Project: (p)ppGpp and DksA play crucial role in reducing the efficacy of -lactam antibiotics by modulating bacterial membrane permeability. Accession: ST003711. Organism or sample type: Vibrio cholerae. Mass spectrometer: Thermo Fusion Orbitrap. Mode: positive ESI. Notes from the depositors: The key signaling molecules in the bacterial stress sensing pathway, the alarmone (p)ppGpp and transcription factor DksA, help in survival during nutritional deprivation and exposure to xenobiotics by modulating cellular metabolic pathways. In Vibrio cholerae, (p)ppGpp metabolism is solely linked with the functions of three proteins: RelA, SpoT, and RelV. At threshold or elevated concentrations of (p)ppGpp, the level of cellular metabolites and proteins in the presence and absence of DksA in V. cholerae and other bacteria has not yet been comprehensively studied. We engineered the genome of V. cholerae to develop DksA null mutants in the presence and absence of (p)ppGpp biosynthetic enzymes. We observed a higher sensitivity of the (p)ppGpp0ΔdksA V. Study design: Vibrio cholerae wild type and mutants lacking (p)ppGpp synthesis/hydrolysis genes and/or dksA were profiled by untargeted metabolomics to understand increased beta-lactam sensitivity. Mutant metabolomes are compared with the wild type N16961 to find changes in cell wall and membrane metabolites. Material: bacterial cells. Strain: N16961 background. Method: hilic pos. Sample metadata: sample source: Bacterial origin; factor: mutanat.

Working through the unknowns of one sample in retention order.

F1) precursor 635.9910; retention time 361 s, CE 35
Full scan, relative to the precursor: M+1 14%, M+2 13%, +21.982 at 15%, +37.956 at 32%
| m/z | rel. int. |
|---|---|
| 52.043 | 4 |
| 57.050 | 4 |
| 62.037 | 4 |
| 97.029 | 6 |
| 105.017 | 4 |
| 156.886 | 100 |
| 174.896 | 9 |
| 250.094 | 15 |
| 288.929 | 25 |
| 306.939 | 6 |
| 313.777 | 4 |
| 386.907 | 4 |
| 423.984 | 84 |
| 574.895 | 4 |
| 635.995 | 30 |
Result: Reads as inorganic or metal-containing ion.

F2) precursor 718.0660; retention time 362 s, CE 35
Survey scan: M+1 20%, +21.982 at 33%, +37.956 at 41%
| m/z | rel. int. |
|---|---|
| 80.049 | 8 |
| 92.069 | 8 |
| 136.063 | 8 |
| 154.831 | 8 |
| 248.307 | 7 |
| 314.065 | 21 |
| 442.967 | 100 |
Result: Tentative composition C20H31KN3O19P2+. Likely class: Pyrimidine nucleotides. A better scan would help confirm this.
Structure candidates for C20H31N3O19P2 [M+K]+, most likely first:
  UDP-N-acetylmuramic acid, CC(=O)NC1C(OP(=O)(O)OP(=O)(O)OCC2OC(n3ccc(=O)[nH]c3=O)C(O)C2O)OC(CO)C(O)C1OC(C)C(=O)O (0.14)
  not listed (0.86)
Peaks:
  80.049 C5H6N+

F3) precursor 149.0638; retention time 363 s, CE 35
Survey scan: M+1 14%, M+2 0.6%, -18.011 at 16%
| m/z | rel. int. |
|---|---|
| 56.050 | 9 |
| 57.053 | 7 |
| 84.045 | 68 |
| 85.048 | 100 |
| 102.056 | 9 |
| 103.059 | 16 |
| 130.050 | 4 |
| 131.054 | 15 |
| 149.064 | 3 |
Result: The ion is C5H10NO4+. What was isolated is the M+1 isotope of that ion.

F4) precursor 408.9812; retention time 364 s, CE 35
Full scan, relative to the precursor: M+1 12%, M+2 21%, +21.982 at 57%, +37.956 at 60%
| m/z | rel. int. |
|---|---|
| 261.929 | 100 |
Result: Reads as inorganic or metal-containing ion.

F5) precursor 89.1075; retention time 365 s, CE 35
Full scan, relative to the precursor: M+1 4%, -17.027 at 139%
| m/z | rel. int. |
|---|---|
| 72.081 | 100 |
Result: [M+H]+ of C4H12N2; probably Putrescine, NCCCCN or a near isomer. Likely class: Organonitrogen compounds.
Structure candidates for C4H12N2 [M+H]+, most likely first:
  Putrescine, NCCCCN (0.48)
  not listed (0.52)
Peaks:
  72.081 C4H10N+ (NH3 lost)

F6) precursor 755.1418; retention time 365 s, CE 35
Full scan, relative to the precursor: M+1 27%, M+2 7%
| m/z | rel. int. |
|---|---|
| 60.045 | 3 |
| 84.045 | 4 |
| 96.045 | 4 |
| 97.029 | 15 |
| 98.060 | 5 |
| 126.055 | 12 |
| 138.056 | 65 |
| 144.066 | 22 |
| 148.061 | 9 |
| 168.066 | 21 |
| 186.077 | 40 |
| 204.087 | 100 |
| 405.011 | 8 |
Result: Ranked ion formulas (unconfirmed): C30H31N2O21+, score 0.30.

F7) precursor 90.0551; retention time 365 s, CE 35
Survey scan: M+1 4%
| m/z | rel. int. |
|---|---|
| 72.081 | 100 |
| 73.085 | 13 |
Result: The ion is C3H8NO2+. Much of the strong signal is not assigned to this ion.

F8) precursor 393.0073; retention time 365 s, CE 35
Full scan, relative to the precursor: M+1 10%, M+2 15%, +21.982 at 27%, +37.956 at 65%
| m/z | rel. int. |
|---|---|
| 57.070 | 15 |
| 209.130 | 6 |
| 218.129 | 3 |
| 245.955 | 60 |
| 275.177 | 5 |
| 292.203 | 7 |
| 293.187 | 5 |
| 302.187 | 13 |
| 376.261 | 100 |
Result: Tentative composition C15H15ClKN2O4S+. Another ion of the same compound would help confirm this. Much of the strong signal is not assigned to this ion.

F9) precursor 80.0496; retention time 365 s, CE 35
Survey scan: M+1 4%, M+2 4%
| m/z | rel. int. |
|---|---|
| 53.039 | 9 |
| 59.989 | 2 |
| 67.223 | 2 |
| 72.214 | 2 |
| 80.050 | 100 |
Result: The ion is C5H6N+. A better scan would help confirm this.
Peaks:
  80.050 precursor
  53.039 C4H5+ (HCN lost)

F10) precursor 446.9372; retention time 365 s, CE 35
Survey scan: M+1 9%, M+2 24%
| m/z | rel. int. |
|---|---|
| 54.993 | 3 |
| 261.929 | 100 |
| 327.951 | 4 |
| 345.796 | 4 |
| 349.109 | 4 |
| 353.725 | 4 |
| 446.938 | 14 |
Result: Reads as inorganic or metal-containing ion.

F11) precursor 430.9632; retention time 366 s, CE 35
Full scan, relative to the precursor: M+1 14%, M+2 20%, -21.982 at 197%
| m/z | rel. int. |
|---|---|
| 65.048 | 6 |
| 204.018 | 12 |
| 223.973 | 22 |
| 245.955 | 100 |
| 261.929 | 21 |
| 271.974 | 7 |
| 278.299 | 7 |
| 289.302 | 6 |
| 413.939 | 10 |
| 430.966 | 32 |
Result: Reads as inorganic or metal-containing ion.

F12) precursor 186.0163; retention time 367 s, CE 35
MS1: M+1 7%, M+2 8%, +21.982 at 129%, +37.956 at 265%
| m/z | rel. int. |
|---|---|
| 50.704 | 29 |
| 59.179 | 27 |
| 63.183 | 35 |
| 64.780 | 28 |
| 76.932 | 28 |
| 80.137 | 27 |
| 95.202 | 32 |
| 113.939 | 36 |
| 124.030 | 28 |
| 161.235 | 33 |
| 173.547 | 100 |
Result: The ion is C5H9KNO4+. Another ion of the same compound would help confirm this. Much of the strong signal is not assigned to this ion.

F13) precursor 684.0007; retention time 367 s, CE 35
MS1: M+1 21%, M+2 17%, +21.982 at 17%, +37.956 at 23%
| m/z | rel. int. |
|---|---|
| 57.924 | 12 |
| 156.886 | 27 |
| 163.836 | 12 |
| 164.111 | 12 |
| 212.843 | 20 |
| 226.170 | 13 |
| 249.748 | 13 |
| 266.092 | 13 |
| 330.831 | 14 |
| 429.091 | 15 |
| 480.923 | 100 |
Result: Reads as inorganic or metal-containing ion.

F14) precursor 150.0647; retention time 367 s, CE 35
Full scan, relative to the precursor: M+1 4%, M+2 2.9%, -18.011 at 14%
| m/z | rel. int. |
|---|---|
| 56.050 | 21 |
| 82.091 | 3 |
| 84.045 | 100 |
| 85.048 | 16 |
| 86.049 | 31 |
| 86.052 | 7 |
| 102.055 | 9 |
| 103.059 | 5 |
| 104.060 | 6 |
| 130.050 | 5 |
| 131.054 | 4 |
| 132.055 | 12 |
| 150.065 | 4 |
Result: Mass differences fit H2O to 132.055, CH2O2 + H2O to 86.049.

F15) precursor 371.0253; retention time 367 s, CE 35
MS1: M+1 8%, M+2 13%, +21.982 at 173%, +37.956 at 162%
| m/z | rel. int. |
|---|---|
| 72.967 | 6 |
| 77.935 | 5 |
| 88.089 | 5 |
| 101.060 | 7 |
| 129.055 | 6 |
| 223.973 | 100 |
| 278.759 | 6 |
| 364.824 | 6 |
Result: Tentative composition C6H17N2O12P2+.
Peaks:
  223.973 CH8NO8P2+
  129.055 C6H9O3+
  101.060 C5H9O2+

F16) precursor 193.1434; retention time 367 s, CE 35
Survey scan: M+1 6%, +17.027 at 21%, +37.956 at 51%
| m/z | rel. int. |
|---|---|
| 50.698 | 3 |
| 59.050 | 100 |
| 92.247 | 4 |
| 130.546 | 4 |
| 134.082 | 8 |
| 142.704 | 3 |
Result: The ion is C9H21O4+. A better scan would help confirm this.
Structure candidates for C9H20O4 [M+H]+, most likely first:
  3-[3-(3-hydroxypropoxy)propoxy]propan-1-ol, OCCCOCCCOCCCO (0.12)
  CC(CO)OCCCOCCCO (in silico) (0.07)
  CCOCCC(OCC)OCCO (in silico) (0.03)
  not listed (0.78)
Peaks:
  59.050 C3H7O+
